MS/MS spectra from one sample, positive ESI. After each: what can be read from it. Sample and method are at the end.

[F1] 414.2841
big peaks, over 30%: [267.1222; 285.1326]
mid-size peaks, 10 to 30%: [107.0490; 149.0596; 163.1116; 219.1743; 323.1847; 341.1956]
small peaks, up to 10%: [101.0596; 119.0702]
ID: Composition C22H40NO6+; not identified further. (p = 0.99). Elutes at 4.3 min.
Fragment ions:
m/z 101.0596 C5H9O2+
m/z 107.0490 C7H7O+
m/z 119.0702 C5H11O3+
m/z 149.0596 C9H9O2+
m/z 163.1116 C11H15O+
m/z 219.1743 C15H23O+
m/z 285.1326 C14H21O6+
m/z 341.1956 C18H29O6+ (C4H11N lost)

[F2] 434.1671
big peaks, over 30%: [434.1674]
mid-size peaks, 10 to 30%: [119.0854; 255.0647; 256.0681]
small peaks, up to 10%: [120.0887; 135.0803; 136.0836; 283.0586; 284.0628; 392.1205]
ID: Ion C26H25O6+, likely [M+H]+ of C26H24O6; structure open. The selected precursor is its M+1 isotope peak. (p = 0.91). Elutes at 4.6 min.

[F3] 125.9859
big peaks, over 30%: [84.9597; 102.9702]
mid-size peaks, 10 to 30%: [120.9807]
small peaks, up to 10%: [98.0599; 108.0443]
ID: Probably not a sample metabolite as such: calcium adduct ion, CaC3H4NO2+. (p = 0.65). Elutes at 4.4 min.

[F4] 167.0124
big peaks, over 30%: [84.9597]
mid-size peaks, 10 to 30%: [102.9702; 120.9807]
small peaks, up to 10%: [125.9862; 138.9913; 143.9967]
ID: Reads as inorganic or metal-containing ion. (p = 0.80). Elutes at 4.3 min.

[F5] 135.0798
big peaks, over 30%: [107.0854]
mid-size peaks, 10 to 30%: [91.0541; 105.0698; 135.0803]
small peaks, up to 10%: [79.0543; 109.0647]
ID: Ion C9H11O+, likely [M+H]+ of C9H10O; structure open. Likely class: Benzene and substituted derivatives. (p = 0.88). Elutes at 4.5 min.
Ranked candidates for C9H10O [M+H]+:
3,4-Dimethylbenzaldehyde, Cc1ccc(C=O)cc1C: 15%
2,4-Dimethylbenzaldehyde, Cc1ccc(C=O)c(C)c1: 7%
3,5-Dimethylbenzaldehyde, Cc1cc(C)cc(C=O)c1: 4%
other: 74%
Fragment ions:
m/z 91.0541 C7H7+ (C2H4O lost)
m/z 105.0698 C8H9+ (CH2O lost)
m/z 107.0854 C8H11+ (CO lost)
m/z 109.0647 C7H9O+ (C2H2 lost)
m/z 135.0803 C9H11O+ precursor

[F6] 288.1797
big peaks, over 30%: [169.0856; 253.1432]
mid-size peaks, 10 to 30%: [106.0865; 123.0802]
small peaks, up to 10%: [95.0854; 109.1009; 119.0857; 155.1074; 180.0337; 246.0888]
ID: Ion C14H26NO5+, likely [M+NH4]+ of C14H22O5; structure open. (p = 0.82). Elutes at 4.0 min.
Fragment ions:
m/z 95.0854 C7H11+
m/z 109.1009 C8H13+
m/z 123.0802 C8H11O+
m/z 169.0856 C9H13O3+
m/z 253.1432 C14H21O4+ (H2O + NH3 lost)

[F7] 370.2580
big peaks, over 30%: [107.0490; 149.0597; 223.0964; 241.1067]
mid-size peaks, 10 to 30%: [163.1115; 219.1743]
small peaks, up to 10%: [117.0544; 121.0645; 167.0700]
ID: Tentatively CC(C)(C)c1cc(CCC(=O)OCC(O)CO)cc(C(C)(C)C)c1O (C20H32O5, [M+NH4]+). (p = 0.57). Elutes at 4.4 min.
Ranked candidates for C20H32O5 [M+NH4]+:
CC(C)(C)c1cc(CCC(=O)OCC(O)CO)cc(C(C)(C)C)c1O: 57%
CC(C)(C)c1cc(CCC(=O)OC(CO)CO)cc(C(C)(C)C)c1O: 22%
other: 21%
Fragment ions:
m/z 107.0490 C7H7O+
m/z 117.0544 C5H9O3+
m/z 149.0597 C9H9O2+
m/z 163.1115 C11H15O+
m/z 219.1743 C15H23O+
m/z 241.1067 C12H17O5+

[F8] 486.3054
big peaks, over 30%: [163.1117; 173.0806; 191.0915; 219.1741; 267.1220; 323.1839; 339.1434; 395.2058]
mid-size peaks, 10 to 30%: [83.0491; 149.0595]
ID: Ion C25H44NO8+, likely [M+NH4]+ of C25H40O8; structure open. (p = 0.78). Elutes at 4.3 min.
Fragment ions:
m/z 83.0491 C5H7O+
m/z 149.0595 C9H9O2+
m/z 163.1117 C11H15O+
m/z 173.0806 C8H13O4+
m/z 191.0915 C8H15O5+
m/z 219.1741 C15H23O+
m/z 267.1220 C14H19O5+
m/z 323.1839 C18H27O5+

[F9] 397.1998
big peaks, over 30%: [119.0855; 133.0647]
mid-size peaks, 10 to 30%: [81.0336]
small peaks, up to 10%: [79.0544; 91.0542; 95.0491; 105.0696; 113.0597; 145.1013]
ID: Best ion formula, uncertain: C24H29O5+. This scan alone may not settle the call. (p = 0.90). Elutes at 4.8 min.
Fragment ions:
m/z 81.0336 C5H5O+
m/z 119.0855 C9H11+
m/z 133.0647 C9H9O+

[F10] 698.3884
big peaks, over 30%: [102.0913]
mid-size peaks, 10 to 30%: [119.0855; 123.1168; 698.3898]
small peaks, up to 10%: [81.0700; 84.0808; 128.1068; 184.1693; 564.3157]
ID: Tentative formulas, best first: C39H56NO10+ 0.57. If C39H56NO10+: main product ions: 184.1693 C11H22NO+, 128.1068 C7H14NO+, 123.1168 C9H15+, 119.0855 C9H11+, 102.0913 C5H12NO+, 84.0808 C5H10N+, 81.0700 C6H9+. Elutes at 4.2 min.

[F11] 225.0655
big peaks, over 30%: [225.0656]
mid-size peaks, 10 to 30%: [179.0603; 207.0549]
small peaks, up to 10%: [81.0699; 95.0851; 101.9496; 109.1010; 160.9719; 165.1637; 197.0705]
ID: Tentatively phenazine-1-carboxylic acid, O=C(O)c1cccc2nc3ccccc3nc12 (C13H8N2O2, [M+H]+). This scan alone may not settle the call. (p = 0.54). Elutes at 3.9 min.
Ranked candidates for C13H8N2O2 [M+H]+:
phenazine-1-carboxylic acid, O=C(O)c1cccc2nc3ccccc3nc12: 54%
other: 46%
Fragment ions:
m/z 179.0603 C12H7N2+ (CH2O2 lost)
m/z 197.0705 C12H9N2O+ (CO lost)
m/z 207.0549 C13H7N2O+ (H2O lost)
m/z 225.0656 C13H9N2O2+ precursor

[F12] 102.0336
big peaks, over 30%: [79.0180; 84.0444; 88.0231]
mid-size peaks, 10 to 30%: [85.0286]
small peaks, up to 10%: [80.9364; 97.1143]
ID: Unknown. Elutes at 4.3 min.

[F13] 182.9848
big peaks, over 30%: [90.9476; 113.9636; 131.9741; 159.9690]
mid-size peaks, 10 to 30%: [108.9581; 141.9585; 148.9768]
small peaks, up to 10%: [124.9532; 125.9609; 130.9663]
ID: Probably not a sample metabolite as such: iron adduct ion, FeC5H7N2O2+. (p = 0.91). Elutes at 4.2 min.

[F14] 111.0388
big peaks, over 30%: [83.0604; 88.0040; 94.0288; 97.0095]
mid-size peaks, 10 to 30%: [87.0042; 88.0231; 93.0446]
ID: No annotation. Elutes at 4.7 min.

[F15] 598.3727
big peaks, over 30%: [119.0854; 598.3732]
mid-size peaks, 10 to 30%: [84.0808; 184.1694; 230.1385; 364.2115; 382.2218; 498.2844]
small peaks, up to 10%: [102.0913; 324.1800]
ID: Tentative formulas, best first: C35H52NO7+ 0.75. If C35H52NO7+: fragments: 498.2844 C29H40NO6+, 382.2218 C20H32NO6+, 364.2115 C20H30NO5+, 324.1800 C17H26NO5+, 230.1385 C11H20NO4+, 184.1694 C11H22NO+, 119.0854 C9H11+. Elutes at 4.2 min.

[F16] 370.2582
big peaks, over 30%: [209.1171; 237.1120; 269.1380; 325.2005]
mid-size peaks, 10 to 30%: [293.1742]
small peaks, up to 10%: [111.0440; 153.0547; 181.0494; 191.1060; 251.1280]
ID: Best ion formula, uncertain: C20H36NO5+. (p = 0.60). Elutes at 4.9 min.
Fragment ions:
m/z 153.0547 C8H9O3+
m/z 181.0494 C9H9O4+
m/z 209.1171 C12H17O3+
m/z 269.1380 C14H21O5+
m/z 293.1742 C17H25O4+ (C3H11NO lost)
m/z 325.2005 C18H29O5+ (C2H7N lost)

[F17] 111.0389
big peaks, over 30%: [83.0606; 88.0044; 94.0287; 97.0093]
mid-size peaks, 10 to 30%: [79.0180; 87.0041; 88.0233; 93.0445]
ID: No annotation. Elutes at 4.0 min.

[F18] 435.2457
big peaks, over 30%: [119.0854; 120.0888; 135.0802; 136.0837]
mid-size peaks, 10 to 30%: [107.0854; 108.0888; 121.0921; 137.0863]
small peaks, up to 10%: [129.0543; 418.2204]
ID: Tentative formulas, best first: C21H36N2NaO6+ 0.15. By mass alone: 135.0802 C9H11O+, 119.0854 C9H11+, 107.0854 C8H11+. Elutes at 4.5 min.

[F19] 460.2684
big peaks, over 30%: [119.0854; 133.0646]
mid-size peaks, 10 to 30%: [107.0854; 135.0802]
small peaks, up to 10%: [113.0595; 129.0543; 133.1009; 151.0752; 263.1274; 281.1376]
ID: Ion C26H38NO6+, likely [M+NH4]+ of C26H34O6; structure open. This scan alone may not settle the call. (p = 0.76). Elutes at 4.7 min.
Fragment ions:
m/z 107.0854 C8H11+
m/z 119.0854 C9H11+
m/z 133.0646 C9H9O+
m/z 133.1009 C10H13+
m/z 135.0802 C9H11O+
m/z 281.1376 C15H21O5+

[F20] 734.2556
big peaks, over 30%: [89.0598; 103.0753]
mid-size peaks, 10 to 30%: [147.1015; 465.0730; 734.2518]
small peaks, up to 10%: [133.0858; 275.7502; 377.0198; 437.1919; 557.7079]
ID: By mass alone: 147.1015 C7H15O3+, 133.0858 C6H13O3+, 103.0753 C5H11O2+, 89.0598 C4H9O2+. Elutes at 4.8 min.

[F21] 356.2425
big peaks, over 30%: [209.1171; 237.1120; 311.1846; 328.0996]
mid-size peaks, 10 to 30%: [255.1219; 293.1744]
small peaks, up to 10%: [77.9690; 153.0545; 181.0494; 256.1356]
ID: Ion C19H34NO5+, likely [M+NH4]+ of C19H30O5; structure open. (p = 0.86). Elutes at 4.2 min.
Fragment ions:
m/z 181.0494 C9H9O4+
m/z 209.1171 C12H17O3+
m/z 255.1219 C13H19O5+
m/z 293.1744 C17H25O4+ (C2H9NO lost)
m/z 311.1846 C17H27O5+ (C2H7N lost)

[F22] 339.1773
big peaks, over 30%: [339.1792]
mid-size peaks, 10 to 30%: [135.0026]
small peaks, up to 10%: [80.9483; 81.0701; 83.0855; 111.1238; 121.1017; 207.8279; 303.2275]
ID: Best ion formula, uncertain: C16H28NaO6+. This ion alone may not settle the call. Elutes at 4.1 min.

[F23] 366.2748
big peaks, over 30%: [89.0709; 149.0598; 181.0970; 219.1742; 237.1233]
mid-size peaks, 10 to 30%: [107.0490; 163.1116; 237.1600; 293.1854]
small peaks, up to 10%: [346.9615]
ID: Likely CCC(=O)NNC(=O)CCc1cc(C(C)(C)C)c(O)c(C(C)(C)C)c1 (C20H32N2O3, [M+NH4]+). (p = 0.75). Elutes at 4.2 min.
Ranked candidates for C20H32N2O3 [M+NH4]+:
CCC(=O)NNC(=O)CCc1cc(C(C)(C)C)c(O)c(C(C)(C)C)c1: 75%
other: 25%
Fragment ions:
m/z 89.0709 C3H9N2O+
m/z 107.0490 C7H7O+ hydroxybenzyl
m/z 149.0598 C9H9O2+
m/z 163.1116 C11H15O+
m/z 181.0970 C9H13N2O2+
m/z 219.1742 C15H23O+
m/z 237.1233 C12H17N2O3+
m/z 237.1600 C13H21N2O2+
m/z 293.1854 C16H25N2O3+ (C4H11N lost)

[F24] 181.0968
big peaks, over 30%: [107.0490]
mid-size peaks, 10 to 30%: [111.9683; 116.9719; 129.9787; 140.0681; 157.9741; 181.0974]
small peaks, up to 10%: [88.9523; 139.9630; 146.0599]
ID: Best ion formula, uncertain: C9H13N2O2+. (p = 0.89). Elutes at 4.2 min.
Fragment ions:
m/z 107.0490 C7H7O+ (C2H6N2O lost)
m/z 146.0599 C9H8NO+ (H2O + NH3 lost)
m/z 181.0974 C9H13N2O2+ precursor

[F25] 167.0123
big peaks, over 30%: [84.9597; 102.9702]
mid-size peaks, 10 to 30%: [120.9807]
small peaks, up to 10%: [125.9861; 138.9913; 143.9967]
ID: Reads as inorganic or metal-containing ion. (p = 0.80). Elutes at 4.7 min.

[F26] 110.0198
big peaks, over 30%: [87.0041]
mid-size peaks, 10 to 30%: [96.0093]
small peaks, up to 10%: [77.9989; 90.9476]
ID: Probably not a sample metabolite as such: magnesium adduct ion, MgC2H4N3O+. (p = 0.92). Elutes at 4.2 min.

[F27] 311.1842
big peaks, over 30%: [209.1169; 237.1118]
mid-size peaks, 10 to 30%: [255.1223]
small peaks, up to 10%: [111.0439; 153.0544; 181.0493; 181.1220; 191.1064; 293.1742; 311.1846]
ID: Best ion formula, uncertain: C17H27O5+. (p = 0.83). Elutes at 4.2 min.
Fragment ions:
m/z 111.0439 C6H7O2+
m/z 153.0544 C8H9O3+
m/z 181.0493 C9H9O4+
m/z 191.1064 C12H15O2+
m/z 209.1169 C12H17O3+
m/z 237.1118 C13H17O4+ (C4H10O lost)
m/z 255.1223 C13H19O5+ (C4H8 lost)
m/z 293.1742 C17H25O4+ (H2O lost)
m/z 311.1846 C17H27O5+ precursor

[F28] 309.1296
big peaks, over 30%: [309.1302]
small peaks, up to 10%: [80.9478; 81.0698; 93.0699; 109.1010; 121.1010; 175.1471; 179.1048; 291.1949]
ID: Ion C14H22NaO6+, likely [M+Na]+ of C14H22O6; structure open. This ion alone may not settle the call. (p = 0.73). Elutes at 4.0 min.
Fragment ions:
m/z 81.0698 C6H9+
m/z 93.0699 C7H9+
m/z 109.1010 C8H13+
m/z 121.1010 C9H13+
m/z 179.1048 C9H16NaO2+
m/z 309.1302 C14H22NaO6+ precursor

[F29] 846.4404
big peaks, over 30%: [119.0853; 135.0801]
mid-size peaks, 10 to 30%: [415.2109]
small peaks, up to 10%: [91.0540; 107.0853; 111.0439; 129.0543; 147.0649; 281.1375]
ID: Tentatively Dimethyldibenzylidene sorbitol, Cc1ccc(C2OC3COC(c4ccc(C)c(C)c4)OC3C(C(O)CO)O2)cc1C or a related isomer (C24H30O6, [2M+NH4]+). This ion alone may not settle the call. (p = 0.51). Elutes at 4.5 min.
Fragment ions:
m/z 107.0853 C8H11+
m/z 119.0853 C9H11+
m/z 135.0801 C9H11O+
m/z 415.2109 C24H31O6+

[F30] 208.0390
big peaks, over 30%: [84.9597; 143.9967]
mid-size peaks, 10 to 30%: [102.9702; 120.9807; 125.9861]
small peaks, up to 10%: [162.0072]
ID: Probably not a sample metabolite as such: calcium adduct ion, CaC7H10N3O2+. (p = 0.80). Elutes at 4.4 min.

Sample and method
Organism: Homo sapiens
MS platform: Q Exactive
Clinical group: no disease reported
Material: tooth powder
Extract: methanol-water (1:1)
Method: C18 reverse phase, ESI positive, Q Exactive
Dataset: phase2 1000 teeth
